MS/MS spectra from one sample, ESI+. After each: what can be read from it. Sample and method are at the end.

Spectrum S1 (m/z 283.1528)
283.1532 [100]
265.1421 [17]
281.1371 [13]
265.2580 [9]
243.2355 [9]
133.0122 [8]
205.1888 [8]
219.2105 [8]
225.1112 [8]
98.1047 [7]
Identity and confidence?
Best ion formula, uncertain: C15H23O5+. Observed at 133 s.

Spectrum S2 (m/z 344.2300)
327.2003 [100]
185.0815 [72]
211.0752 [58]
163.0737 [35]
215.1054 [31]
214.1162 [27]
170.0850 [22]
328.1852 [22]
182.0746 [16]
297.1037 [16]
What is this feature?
Best ion formula, uncertain: C14H34NO8+. This scan alone may not settle the call. Much of the strong signal is not assigned to this ion. Observed at 133 s.

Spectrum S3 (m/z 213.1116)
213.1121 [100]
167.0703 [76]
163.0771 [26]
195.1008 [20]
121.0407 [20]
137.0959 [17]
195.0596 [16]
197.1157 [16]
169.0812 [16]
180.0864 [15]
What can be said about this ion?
Likely formula C11H16O4 ([M+H]+, ion C11H17O4+). Observed at 133 s.

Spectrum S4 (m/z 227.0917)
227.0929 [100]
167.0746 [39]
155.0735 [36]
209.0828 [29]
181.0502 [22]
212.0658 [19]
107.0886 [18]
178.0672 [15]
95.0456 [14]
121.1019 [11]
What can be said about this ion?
Composition C11H15O5+; not identified further. This scan alone may not settle the call. Observed at 133 s.

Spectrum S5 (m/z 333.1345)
167.0705 [100] (C9H11O3+ (C9H10O3 lost))
188.0718 [28]
137.0603 [27] (C8H9O2+ (C10H12O4 lost))
149.0593 [22] (C9H9O2+ (C9H12O4 lost))
159.0925 [7]
288.1427 [6]
205.0981 [6]
225.0868 [5]
225.1054 [5]
143.1080 [5]
Which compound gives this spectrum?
Composition C18H21O6+; not identified further. This scan alone may not settle the call. (p = 0.95). Observed at 134 s.

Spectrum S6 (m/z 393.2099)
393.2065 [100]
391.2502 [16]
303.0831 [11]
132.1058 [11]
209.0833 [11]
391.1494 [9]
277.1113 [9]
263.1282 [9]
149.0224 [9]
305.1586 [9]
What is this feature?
Composition C16H34NaO9+; not identified further. This ion alone may not settle the call. Observed at 135 s.

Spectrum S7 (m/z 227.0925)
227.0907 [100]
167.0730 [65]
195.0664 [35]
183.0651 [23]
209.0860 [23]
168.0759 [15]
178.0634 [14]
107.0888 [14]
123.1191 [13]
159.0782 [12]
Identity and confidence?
Composition C11H15O5+; not identified further. This scan alone may not settle the call. Observed at 136 s.

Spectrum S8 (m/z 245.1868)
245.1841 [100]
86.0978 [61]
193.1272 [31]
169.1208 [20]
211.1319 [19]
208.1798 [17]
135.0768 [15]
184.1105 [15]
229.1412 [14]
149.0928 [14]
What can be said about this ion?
Composition C12H25N2O3+; not identified further. This scan alone may not settle the call. Observed at 137 s.

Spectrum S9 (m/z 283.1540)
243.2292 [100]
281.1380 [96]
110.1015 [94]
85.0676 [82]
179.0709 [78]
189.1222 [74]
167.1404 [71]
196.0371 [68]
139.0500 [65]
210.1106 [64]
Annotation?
No confident formula. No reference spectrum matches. Observed at 137 s.

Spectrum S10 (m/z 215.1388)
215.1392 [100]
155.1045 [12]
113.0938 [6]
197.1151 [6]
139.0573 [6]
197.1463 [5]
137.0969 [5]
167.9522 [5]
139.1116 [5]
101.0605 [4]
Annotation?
Best ion formula, uncertain: C10H19N2O3+. This scan alone may not settle the call. Observed at 138 s.

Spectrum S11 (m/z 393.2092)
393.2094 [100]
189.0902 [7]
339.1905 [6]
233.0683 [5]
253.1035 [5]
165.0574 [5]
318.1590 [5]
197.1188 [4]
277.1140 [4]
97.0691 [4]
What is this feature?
Composition C16H34NaO9+; not identified further. This ion alone may not settle the call. Observed at 139 s.

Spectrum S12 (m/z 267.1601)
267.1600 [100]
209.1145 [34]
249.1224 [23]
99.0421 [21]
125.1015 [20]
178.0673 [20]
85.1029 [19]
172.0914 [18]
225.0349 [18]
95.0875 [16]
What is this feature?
Best ion formula, uncertain: C15H23O4+. This scan alone may not settle the call. Much of the strong signal is not assigned to this ion. Observed at 140 s.

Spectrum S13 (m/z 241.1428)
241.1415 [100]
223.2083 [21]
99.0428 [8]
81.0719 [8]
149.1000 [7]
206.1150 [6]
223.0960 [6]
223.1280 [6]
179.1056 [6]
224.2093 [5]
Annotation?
Best ion formula, uncertain: C13H21O4+. The call may need more than this one scan. Observed at 141 s.

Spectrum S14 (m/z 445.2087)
265.1436 [100] (C15H21O4+ (C6H12O6 lost))
247.1332 [28] (C15H19O3+ (C6H14O7 lost))
266.1449 [16]
217.1346 [10]
172.0852 [10]
229.1228 [8] (C15H17O2+)
193.0801 [8]
159.0795 [7] (C11H11O+)
130.0828 [7]
183.1201 [7]
Identity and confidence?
Likely formula C21H32O10 ([M+H]+, ion C21H33O10+). (p = 0.81). Observed at 144 s.
Candidates for C21H32O10 [M+H]+, with the chance of each: dihydrophaseic acid 4-O-glucoside, CC(C=CC1(O)C2(C)COC1(C)CC(OC1OC(CO)C(O)C(O)C1O)C2)=CC(=O)O 43% | none of these 57%

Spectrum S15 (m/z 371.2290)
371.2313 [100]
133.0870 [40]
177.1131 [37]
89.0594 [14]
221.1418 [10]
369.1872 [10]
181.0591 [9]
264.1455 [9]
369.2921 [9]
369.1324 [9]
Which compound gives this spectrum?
Low-mass fragments fit 89.0594 C4H9O2+. Commonly read as 89.0594 (polyethylene glycol unit), though other structures fit. No confident formula. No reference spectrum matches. Observed at 145 s.

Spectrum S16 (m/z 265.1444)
265.1409 [100]
249.1130 [88] (C14H17O4+ (CH4 lost))
203.0703 [14] (C12H11O3+ (C3H10O lost))
133.0518 [11]
205.0761 [11]
201.1266 [11] (C14H17O+ (CH2O2 + H2O lost))
246.0552 [9]
175.1122 [9] (C12H15O+ (C3H6O3 lost))
248.1380 [9]
203.1455 [8]
What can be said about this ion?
Best ion formula, uncertain: C15H21O4+. This scan alone may not settle the call. (p = 0.83). Observed at 146 s.

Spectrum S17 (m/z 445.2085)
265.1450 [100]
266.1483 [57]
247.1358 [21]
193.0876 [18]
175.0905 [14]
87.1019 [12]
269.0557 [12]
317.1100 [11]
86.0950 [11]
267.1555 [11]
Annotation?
Neutral losses: C6H12O6 to 265.1450. Low-mass fragments fit 86.0950 C5H12N+. Ranked ion formulas (unconfirmed): C22H29N4O6+ (score 0.13, explains 91%). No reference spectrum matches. Observed at 146 s.

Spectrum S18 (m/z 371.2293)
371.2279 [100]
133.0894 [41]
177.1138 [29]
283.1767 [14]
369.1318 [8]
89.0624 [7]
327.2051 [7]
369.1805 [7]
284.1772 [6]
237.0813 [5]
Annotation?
Best ion formula, uncertain: C16H35O9+. This scan alone may not settle the call. Observed at 147 s.

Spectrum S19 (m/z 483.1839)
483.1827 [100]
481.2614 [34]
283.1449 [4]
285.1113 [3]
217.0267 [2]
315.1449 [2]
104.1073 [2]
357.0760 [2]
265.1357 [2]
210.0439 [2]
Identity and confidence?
Composition C21H32NaO11+; not identified further. This ion alone may not settle the call. Observed at 147 s.

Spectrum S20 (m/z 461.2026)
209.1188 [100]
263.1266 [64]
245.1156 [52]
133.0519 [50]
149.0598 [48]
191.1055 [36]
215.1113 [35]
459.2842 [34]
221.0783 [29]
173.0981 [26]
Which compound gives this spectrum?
Composition C21H33O11+; not identified further. This scan alone may not settle the call. Observed at 147 s.

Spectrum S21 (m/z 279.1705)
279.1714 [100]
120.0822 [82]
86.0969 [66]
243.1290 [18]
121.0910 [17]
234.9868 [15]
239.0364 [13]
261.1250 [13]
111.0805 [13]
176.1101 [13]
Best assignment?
Likely formula C15H22N2O3 ([M+H]+, ion C15H23N2O3+). Observed at 147 s.

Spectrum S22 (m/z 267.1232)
249.1123 [100] (C14H17O4+ (H2O lost))
267.1197 [20] (C14H19O5+ precursor)
250.1151 [11]
187.0760 [9] (C12H11O2+ (C2H8O3 lost))
265.1394 [8]
234.0917 [6]
159.0783 [6]
237.1114 [4] (C13H17O4+ (CH2O lost))
99.0450 [4]
85.1010 [4]
What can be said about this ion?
Likely formula C14H18O5 ([M+H]+, ion C14H19O5+). This scan alone may not settle the call. (p = 0.76). Observed at 147 s.

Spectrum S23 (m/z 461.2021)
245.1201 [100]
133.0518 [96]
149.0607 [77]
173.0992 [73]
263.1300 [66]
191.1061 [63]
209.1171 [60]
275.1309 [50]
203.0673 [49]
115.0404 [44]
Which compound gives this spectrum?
Composition C21H33O11+; not identified further. This scan alone may not settle the call. Much of the strong signal is not assigned to this ion. Observed at 148 s.

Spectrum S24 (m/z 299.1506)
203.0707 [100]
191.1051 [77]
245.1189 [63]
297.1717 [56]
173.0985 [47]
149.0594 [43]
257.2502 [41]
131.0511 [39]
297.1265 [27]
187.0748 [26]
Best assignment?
Best ion formula, uncertain: C15H23O6+. This scan alone may not settle the call. Observed at 148 s.

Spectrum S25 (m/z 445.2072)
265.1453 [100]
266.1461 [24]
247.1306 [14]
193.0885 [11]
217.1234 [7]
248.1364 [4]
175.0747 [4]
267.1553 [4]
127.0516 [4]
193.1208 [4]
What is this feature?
Composition C21H33O10+; not identified further. This scan alone may not settle the call. Observed at 149 s.

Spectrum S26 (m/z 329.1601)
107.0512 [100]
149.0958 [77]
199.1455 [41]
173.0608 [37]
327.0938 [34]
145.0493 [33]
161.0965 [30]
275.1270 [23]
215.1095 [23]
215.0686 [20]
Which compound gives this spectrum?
Best ion formula, uncertain: C16H25O7+. This scan alone may not settle the call. Observed at 149 s.

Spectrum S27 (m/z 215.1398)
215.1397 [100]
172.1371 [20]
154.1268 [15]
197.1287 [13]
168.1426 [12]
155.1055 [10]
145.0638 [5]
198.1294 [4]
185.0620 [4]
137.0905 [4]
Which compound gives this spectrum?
Composition C10H19N2O3+; not identified further. This scan alone may not settle the call. Observed at 150 s.

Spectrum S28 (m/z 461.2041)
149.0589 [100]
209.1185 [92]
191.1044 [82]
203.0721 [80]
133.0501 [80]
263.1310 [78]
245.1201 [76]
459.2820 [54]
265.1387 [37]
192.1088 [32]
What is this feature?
Composition C21H33O11+; not identified further. This scan alone may not settle the call. Much of the strong signal is not assigned to this ion. Observed at 150 s.

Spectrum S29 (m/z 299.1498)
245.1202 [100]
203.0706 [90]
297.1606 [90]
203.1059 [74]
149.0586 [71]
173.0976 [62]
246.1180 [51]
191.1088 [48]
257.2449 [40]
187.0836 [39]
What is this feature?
No confident formula. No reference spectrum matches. Observed at 150 s.

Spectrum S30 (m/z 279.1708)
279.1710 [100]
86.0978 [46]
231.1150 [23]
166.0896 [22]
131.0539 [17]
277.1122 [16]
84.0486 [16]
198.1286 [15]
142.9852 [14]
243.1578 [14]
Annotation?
Composition C15H23N2O3+; not identified further. This scan alone may not settle the call. Observed at 151 s.

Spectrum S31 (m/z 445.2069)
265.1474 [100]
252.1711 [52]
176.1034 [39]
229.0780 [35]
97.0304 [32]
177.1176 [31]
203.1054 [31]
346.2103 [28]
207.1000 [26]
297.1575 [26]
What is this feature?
Composition C21H33O10+; not identified further. This scan alone may not settle the call. Much of the strong signal is not assigned to this ion. Observed at 152 s.

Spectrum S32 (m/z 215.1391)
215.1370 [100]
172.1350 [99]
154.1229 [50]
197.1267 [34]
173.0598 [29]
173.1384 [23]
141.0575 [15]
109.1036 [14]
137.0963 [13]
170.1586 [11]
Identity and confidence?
Composition C10H19N2O3+; not identified further. This scan alone may not settle the call. Observed at 152 s.

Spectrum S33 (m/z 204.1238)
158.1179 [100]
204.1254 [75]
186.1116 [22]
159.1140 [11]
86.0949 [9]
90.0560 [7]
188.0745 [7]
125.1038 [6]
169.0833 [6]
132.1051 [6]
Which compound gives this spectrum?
Neutral losses: CH2O2 to 158.1179. Ranked ion formulas (unconfirmed): C9H18NO4+ (score 0.88, explains 45%). Top candidate: [M+H]+ of C9H17NO4. If C9H18NO4+: peaks explained: 186.1116 C9H16NO3+, 158.1179 C8H16NO2+, 90.0560 C3H8NO2+. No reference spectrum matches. Observed at 154 s.

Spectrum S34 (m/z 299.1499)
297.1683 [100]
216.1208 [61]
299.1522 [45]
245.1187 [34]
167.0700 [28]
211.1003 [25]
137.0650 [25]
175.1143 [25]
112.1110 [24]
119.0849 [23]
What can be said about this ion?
Best ion formula, uncertain: C15H23O6+. This scan alone may not settle the call. Much of the strong signal is not assigned to this ion. Observed at 154 s.

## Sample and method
Sample origin: Homo sapiens
Acquired on: maXis
Preparation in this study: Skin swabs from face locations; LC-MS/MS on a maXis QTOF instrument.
Time: day 1, 0 hours after first use
Treatment: Colgate facial cleanser
Material: facial skin swab
Study: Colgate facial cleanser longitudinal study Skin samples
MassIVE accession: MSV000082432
